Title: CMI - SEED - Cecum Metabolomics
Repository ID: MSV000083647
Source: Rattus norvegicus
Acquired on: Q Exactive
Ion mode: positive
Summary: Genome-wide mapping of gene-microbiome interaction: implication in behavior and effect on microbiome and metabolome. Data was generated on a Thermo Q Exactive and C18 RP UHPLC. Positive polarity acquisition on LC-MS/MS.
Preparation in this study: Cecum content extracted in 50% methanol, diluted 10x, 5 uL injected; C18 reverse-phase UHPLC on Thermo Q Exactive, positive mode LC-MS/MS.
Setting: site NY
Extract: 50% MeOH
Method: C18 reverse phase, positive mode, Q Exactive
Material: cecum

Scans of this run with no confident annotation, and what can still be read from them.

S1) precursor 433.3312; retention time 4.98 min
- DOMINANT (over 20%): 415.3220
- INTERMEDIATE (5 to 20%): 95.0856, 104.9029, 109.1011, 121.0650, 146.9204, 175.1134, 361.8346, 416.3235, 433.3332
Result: Tentative composition C27H45O4+.
Peaks:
- 433.3332 = C27H45O4+ (precursor)
- 415.3220 = C27H43O3+ (loss of H2O)
- 121.0650 = C8H9O+
- 109.1011 = C8H13+
- 95.0856 = C7H11+

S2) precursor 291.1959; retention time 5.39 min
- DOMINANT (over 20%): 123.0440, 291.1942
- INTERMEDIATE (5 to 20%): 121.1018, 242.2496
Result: Tentative composition C18H27O3+.
Peaks:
- 291.1942 = C18H27O3+ (precursor)
- 123.0440 = C7H7O2+
- 121.1018 = C9H13+

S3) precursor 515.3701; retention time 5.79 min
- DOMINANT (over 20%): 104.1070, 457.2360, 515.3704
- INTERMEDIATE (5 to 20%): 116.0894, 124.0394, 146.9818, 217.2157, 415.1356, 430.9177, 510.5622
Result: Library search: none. Formula: undetermined. Small ions: 124.0394 C6H6NO2+, 104.1070 C5H14NO+. Commonly read as 104.1070 (choline), though other structures fit.

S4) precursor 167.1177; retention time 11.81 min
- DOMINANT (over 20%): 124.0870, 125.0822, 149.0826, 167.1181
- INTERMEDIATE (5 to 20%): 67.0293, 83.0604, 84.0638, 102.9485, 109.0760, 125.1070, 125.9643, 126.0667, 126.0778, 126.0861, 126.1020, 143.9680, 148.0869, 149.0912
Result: Tentative composition C9H15N2O+. This spectrum alone may not be enough to confirm it.
